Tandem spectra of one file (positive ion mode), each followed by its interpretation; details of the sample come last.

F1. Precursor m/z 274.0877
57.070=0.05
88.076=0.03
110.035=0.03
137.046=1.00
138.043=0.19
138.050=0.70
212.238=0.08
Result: The ion is C10H9N8O2+. The selected precursor is its M+1 isotope peak. The spectrum may be mixed. It comes off at 2.6 min. Collision energy 35.

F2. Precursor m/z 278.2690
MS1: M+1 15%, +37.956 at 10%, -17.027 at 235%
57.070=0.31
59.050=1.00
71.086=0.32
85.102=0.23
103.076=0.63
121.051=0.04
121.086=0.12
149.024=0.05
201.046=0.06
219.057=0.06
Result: Tentatively 1-[2-(2-methoxyethoxy)ethoxy]decane, CCCCCCCCCCOCCOCCOC or a related isomer (C15H32O3, [M+NH4]+). Likely class: Organooxygen compounds. It comes off at 2.6 min. Collision energy 35.
Fragment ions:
  57.070: C4H9+
  59.050: C3H7O+
  71.086: C5H11+
  85.102: C6H13+
  103.076: C5H11O2+
  121.086: C5H13O3+
Ranked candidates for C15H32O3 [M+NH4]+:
  52% 1-[2-(2-methoxyethoxy)ethoxy]decane, CCCCCCCCCCOCCOCCOC
  4% 2-(1-decoxypropan-2-yloxy)ethanol, CCCCCCCCCCOCC(C)OCCO
  44% none of these

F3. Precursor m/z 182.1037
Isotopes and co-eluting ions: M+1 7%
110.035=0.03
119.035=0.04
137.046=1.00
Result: Ion formula probably C7H12N5O+. It comes off at 2.6 min. Collision energy 35.
Fragment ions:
  119.035: C5H3N4+
  137.046: C5H5N4O+

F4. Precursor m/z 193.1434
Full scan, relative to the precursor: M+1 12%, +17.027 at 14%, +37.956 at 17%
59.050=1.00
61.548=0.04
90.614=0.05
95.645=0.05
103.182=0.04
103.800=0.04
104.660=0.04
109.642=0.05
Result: Ion C9H21O4+, likely [M+H]+ of C9H20O4; structure open. Likely class: Organooxygen compounds. This scan alone may not settle the call. It comes off at 2.7 min. Collision energy 35.
Fragment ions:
  59.050: C3H7O+
Ranked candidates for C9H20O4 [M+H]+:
  17% 2-[2-(2-hydroxypropoxy)propoxy]propan-1-ol, CC(O)COC(C)COC(C)CO
  9% 1-[2-(2-hydroxypropoxy)propoxy]propan-2-ol, CC(O)COCC(C)OCC(C)O
  6% 3-[3-(3-hydroxypropoxy)propoxy]propan-1-ol, OCCCOCCCOCCCO
  68% none of these

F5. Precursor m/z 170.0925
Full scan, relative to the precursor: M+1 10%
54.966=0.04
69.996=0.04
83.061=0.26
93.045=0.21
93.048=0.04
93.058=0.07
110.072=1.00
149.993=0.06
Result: Tentatively Histidine methyl ester, COC(=O)C(N)Cc1c[nH]cn1 (C7H11N3O2, [M+H]+). Likely class: Carboxylic acids and derivatives. It comes off at 2.7 min. Collision energy 35.
Fragment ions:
  83.061: C4H7N2+
  93.045: C5H5N2+
  110.072: C5H8N3+
Ranked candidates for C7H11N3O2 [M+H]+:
  55% Histidine methyl ester, COC(=O)C(N)Cc1c[nH]cn1
  45% none of these

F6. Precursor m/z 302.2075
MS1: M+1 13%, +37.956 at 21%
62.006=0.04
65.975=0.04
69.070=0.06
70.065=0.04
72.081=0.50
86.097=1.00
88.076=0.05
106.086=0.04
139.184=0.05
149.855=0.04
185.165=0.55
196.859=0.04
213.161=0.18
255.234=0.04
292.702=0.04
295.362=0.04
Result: Tentatively Ile-Val-Ala, CCC(C)C(N)C(=O)NC(C(=O)NC(C)C(=O)O)C(C)C or a related isomer (C14H27N3O4, [M+H]+). It comes off at 2.7 min. Collision energy 35.
Fragment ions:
  69.070: C5H9+
  72.081: C4H10N+
  86.097: C5H12N+
  88.076: C4H10NO+
  106.086: C4H12NO2+
  185.165: C10H21N2O+
  213.161: C11H21N2O2+
Ranked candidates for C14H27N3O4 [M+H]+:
  24% Ile-Val-Ala, CCC(C)C(N)C(=O)NC(C(=O)NC(C)C(=O)O)C(C)C
  4% Val-Ile-Ala, CCC(C)C(NC(=O)C(N)C(C)C)C(=O)NC(C)C(=O)O
  3% Leu-Val-Ala, CC(C)CC(N)C(=O)NC(C(=O)NC(C)C(=O)O)C(C)C
  69% none of these

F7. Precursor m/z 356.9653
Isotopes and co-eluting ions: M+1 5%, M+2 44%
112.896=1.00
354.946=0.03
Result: Likely inorganic or metal-containing ion. It comes off at 2.7 min. Collision energy 35.

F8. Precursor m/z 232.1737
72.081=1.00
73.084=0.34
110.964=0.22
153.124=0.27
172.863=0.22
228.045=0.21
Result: The ion is C11H23N2O3+. The selected precursor is its M+1 isotope peak. It comes off at 2.7 min. Collision energy 35.

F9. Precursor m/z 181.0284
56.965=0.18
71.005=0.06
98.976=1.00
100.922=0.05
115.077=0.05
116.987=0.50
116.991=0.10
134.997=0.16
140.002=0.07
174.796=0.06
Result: Likely inorganic or metal-containing ion. It comes off at 2.7 min. Collision energy 35.

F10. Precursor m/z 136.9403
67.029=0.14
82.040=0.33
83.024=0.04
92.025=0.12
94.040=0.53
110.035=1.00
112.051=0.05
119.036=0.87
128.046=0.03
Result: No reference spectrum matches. Formula: undetermined. The spectrum may be mixed. It comes off at 2.7 min. Collision energy 35.

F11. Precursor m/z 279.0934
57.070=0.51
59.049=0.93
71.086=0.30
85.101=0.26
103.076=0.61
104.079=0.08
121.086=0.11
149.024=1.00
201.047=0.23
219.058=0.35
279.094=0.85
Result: Ion formula probably C18H16OP+. The spectrum may be mixed. It comes off at 2.7 min. Collision energy 35.

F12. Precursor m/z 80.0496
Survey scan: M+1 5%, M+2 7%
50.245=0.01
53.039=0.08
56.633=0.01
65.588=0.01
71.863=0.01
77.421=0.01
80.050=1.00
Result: The ion is C5H6N+. This scan alone may not settle the call. It comes off at 2.7 min. Collision energy 35.
Fragment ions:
  53.039: C4H5+
  80.050: C5H6N+ (precursor)

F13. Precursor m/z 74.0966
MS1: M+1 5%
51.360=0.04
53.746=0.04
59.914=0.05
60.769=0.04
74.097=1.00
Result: The ion is C4H12N+. This scan alone may not settle the call. It comes off at 2.7 min. Collision energy 35.

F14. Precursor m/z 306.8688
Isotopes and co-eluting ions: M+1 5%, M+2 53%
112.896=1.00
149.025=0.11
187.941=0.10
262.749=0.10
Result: Likely inorganic or metal-containing ion. It comes off at 2.7 min. Collision energy 35.

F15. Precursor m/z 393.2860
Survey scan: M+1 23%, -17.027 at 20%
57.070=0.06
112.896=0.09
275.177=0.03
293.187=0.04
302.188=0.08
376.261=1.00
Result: Tentatively CC(C)(C)C(=O)Nc1cc(NC(=O)C(C)(C)C)cc(NC(=O)C(C)(C)C)c1 or a related isomer (C21H33N3O3, [M+NH4]+). Likely class: Benzene and substituted derivatives. It comes off at 2.7 min. Collision energy 35.
Fragment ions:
  57.070: C4H9+
  376.261: C21H34N3O3+
Ranked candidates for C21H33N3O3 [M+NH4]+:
  36% CC(C)(C)C(=O)Nc1cc(NC(=O)C(C)(C)C)cc(NC(=O)C(C)(C)C)c1
  64% none of these

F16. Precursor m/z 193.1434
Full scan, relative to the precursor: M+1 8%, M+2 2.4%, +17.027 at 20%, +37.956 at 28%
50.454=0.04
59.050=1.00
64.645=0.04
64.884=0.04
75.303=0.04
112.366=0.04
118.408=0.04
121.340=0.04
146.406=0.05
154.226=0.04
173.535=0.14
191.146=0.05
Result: Ion C9H21O4+, likely [M+H]+ of C9H20O4; structure open. It comes off at 2.8 min. Collision energy 35.
Fragment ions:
  59.050: C3H7O+

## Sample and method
Organism or sample type: Vibrio cholerae
Acquired on: Thermo Fusion Orbitrap
Method: hilic pos
Strain: N16961 background
Material: bacterial cells
Run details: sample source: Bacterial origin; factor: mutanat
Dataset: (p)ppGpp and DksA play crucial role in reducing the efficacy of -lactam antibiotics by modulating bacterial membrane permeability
